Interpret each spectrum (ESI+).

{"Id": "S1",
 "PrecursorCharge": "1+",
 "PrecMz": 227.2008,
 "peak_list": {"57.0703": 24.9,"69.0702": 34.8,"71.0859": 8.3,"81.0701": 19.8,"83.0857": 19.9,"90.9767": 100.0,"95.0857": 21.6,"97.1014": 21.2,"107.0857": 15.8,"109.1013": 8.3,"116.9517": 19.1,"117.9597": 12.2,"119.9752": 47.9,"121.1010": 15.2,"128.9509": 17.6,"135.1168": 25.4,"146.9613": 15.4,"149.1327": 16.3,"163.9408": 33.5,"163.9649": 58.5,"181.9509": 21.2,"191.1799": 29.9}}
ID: The ion is C14H27O2+. Some main peaks are unassigned, so the spectrum may be mixed. RT 7.0 min.

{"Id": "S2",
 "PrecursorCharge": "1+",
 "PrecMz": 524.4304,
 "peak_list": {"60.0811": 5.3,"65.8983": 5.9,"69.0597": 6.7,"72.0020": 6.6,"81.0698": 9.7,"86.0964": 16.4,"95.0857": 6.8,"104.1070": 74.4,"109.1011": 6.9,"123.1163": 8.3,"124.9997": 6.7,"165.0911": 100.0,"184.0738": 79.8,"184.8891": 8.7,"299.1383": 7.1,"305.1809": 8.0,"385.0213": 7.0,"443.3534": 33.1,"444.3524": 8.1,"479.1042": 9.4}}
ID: Fragments with one fitting formula: 123.1163 C9H15+, 109.1011 C8H13+, 104.1070 C5H14NO+, 95.0857 C7H11+, 86.0964 C5H12N+, 81.0698 C6H9+, 60.0811 C3H10N+. RT 7.1 min.

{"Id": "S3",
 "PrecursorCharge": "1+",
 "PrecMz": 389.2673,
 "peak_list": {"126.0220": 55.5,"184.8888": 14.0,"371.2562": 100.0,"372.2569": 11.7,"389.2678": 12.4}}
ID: Ion formula probably C24H37O4+. Possibly formed in the source. RT 7.0 min.
